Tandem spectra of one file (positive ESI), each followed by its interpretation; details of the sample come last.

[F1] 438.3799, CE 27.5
57.0708 21 C4H9+
71.0864 24 C5H11+
80.9486 40
89.0604 94
96.9635 39
107.0707 11 C4H11O3+
133.0862 100
149.1174 18
177.1123 14
239.1490 39
Assignment: Ion C23H52NO6+, likely [M+NH4]+ of C23H48O6; structure open. Class: Organooxygen compounds. Estimated probability 0.90. tR 1.3 min.
Candidates for C23H48O6 [M+NH4]+, with the chance of each: 2-[2-[2-[2-(2-tridecoxyethoxy)ethoxy]ethoxy]ethoxy]ethanol, CCCCCCCCCCCCCOCCOCCOCCOCCOCCO 0.30; something else 0.70

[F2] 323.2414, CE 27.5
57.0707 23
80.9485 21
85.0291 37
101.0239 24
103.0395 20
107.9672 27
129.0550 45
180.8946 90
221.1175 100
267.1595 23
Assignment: Ion formula probably C19H32NO3+. The selected precursor is its M+1 isotope peak. Estimated probability 0.61. tR 1.4 min.

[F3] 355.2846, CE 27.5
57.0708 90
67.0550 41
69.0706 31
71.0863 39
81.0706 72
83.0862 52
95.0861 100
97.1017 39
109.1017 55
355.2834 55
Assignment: Small ions: 109.1017 C8H13+, 97.1017 C7H13+, 95.0861 C7H11+, 83.0862 C6H11+, 81.0706 C6H9+, 71.0863 C5H11+, 69.0706 C5H9+, 67.0550 C5H7+. tR 1.4 min.

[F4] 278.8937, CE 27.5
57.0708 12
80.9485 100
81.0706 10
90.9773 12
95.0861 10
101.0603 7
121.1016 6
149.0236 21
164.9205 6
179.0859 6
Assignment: No annotation. The spectrum may be mixed. tR 1.4 min.

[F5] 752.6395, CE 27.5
57.0708 24 C4H9+
67.0550 25 C5H7+
81.0705 28 C6H9+
83.0863 26 C6H11+
95.0862 100 C7H11+
97.1018 24 C7H13+
109.1017 32 C8H13+
453.3579 57
479.3739 85 C29H51O5+
577.5204 42 C37H69O4+
Assignment: Ion formula probably C45H86NO7+. tR 1.5 min.

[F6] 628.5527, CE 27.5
57.0708 25 C4H9+
69.0707 23 C5H9+
71.0863 28 C5H11+
81.0706 29 C6H9+
89.0603 29
95.0861 41 C7H11+
109.1016 21 C8H13+
313.2739 100
337.2746 27 C21H37O3+
355.2842 22
Assignment: Ion formula C37H74NO6+; adduct and structure open. Class: Glycerolipids. Estimated probability 0.95. tR 1.5 min.

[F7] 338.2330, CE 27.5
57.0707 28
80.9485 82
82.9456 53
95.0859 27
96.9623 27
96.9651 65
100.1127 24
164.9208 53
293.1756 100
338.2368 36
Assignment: Ion formula probably C19H32NO4+. A better scan would help confirm this. Some main peaks are unassigned, so the spectrum may be mixed. tR 1.6 min.

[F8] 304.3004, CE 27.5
58.0660 9 C3H8N+
82.9456 2
90.9772 2
91.0548 23 C7H7+
96.9638 3
164.9205 1
182.1178 9
212.2375 21 C14H30N+ (C7H8 lost)
215.1283 1
304.3003 100 C21H38N+ precursor
Assignment: Tentatively Benzododecinium, CCCCCCCCCCCC[N+](C)(C)Cc1ccccc1 or a related isomer (C21H38N, [M]+). Class: Benzene and substituted derivatives. A better scan would help confirm this. Estimated probability 0.52. tR 1.7 min.
Candidates for C21H38N [M]+, with the chance of each: Benzododecinium, CCCCCCCCCCCC[N+](C)(C)Cc1ccccc1 0.52; something else 0.48

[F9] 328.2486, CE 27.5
57.0707 58 C4H9+
71.0862 39 C5H11+
80.9485 49
81.0706 41 C6H9+
95.0862 45 C7H11+
98.9847 100
184.2061 65 C12H26N+
193.1590 53 C13H21O+
275.2004 66
293.2121 65 C18H29O3+ (H2O + NH3 lost)
Assignment: Ion formula probably C18H34NO4+. Estimated probability 0.84. The spectrum may be mixed. tR 1.7 min.

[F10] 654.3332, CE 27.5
81.0707 13 C6H9+
83.0863 10 C6H11+
95.0862 17 C7H11+
109.1018 14 C8H13+
135.1172 11
337.2744 10 C21H37O3+
339.2899 39 C21H39O3+
525.1817 39 C25H35O8P2+
581.2438 100 C29H43O8P2+ (C4H11N lost)
637.3055 25
Assignment: Ion formula probably C33H54NO8P2+. This spectrum alone may not be enough to confirm it. Estimated probability 0.66. The spectrum may be mixed. tR 2.0 min.
Candidates for C33H50O8P2 [M+NH4]+, with the chance of each: CC(C)(C)c1ccc(OP2(=O)OCC3(CO2)COP(=O)(Oc2ccc(C(C)(C)C)cc2C(C)(C)C)OC3)c(C(C)(C)C)c1 0.34; something else 0.66

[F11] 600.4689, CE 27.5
57.0708 12 C4H9+
71.0863 14 C5H11+
89.0604 100 C4H9O2+
95.0862 11 C7H11+
96.9628 11
133.0863 96 C6H13O3+
149.1175 19
177.1126 25 C8H17O4+
285.2430 11 C17H33O3+
313.2740 22
Assignment: Likely Polidocanol, CCCCCCCCCCCCOCCOCCOCCOCCOCCOCCOCCOCCOCCO or a close isomer (C30H62O10, [M+NH4]+). Class: Organooxygen compounds. Estimated probability 0.78. tR 2.1 min.
Candidates for C30H62O10 [M+NH4]+, with the chance of each: Polidocanol, CCCCCCCCCCCCOCCOCCOCCOCCOCCOCCOCCOCCOCCO 0.78; something else 0.22

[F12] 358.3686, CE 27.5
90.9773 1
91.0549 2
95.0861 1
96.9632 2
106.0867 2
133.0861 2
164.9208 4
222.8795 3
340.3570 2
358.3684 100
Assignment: Ion formula C22H48NO2+; adduct and structure open. The spectrum may be mixed. tR 2.2 min.

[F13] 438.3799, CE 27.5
57.0708 15 C4H9+
71.0862 16 C5H11+
80.9487 17
85.1018 15 C6H13+
89.0604 98
133.0863 100
149.1176 12
177.1124 18
227.2010 19 C14H27O2+
239.1491 38 C10H23O6+
Assignment: Ion C23H52NO6+, likely [M+NH4]+ of C23H48O6; structure open. Class: Organooxygen compounds. Estimated probability 0.89. tR 2.3 min.
Candidates for C23H48O6 [M+NH4]+, with the chance of each: 2-[2-[2-[2-(2-tridecoxyethoxy)ethoxy]ethoxy]ethoxy]ethanol, CCCCCCCCCCCCCOCCOCCOCCOCCOCCO 0.45; something else 0.55

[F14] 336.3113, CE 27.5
57.0708 16 C4H9+
66.0416 27
71.0863 12 C5H11+
80.9485 22
85.1018 13 C6H13+
89.0604 81
107.0709 16 C4H11O3+
133.0862 15
149.1178 8
151.0968 100 C6H15O4+
Assignment: Likely Triethylene Glycol Monododecyl Ether, CCCCCCCCCCCCOCCOCCOCCO or a close isomer (C18H38O4, [M+NH4]+). Class: Organooxygen compounds. Estimated probability 0.75. tR 2.4 min.
Candidates for C18H38O4 [M+NH4]+, with the chance of each: Triethylene Glycol Monododecyl Ether, CCCCCCCCCCCCOCCOCCOCCO 0.75; 2-[2-(2-dodecan-2-yloxyethoxy)ethoxy]ethanol, CCCCCCCCCCC(C)OCCOCCOCCO 0.05; 2-[2-(2-dodecan-3-yloxyethoxy)ethoxy]ethanol, CCCCCCCCCC(CC)OCCOCCOCCO 0.04; something else 0.16

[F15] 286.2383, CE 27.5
58.0660 30 C3H8N+
66.0425 47
71.0863 22 C5H11+
80.9486 38
95.0861 25 C7H11+
96.9645 23
223.2061 23 C15H27O+ (CH5NO2 lost)
233.1905 24 C16H25O+ (2 H2O + NH3 lost)
251.2010 100 C16H27O2+ (H2O + NH3 lost)
269.2125 36 C16H29O3+ (NH3 lost)
Assignment: Ion formula probably C16H32NO3+. Estimated probability 0.87. tR 2.7 min.

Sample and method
Species: Homo sapiens
MS platform: Thermo Q Exactive Orbitrap
Clinical group: healthy
Material: adipose tissue
Extract: hexane phase (neutral lipids)
Run details: chromatography: Reversed phase; Thermo Accucore C18 (150 x 2.1mm,2.6um); extraction phase: HEX; sample source: Gluteal WAT
Title: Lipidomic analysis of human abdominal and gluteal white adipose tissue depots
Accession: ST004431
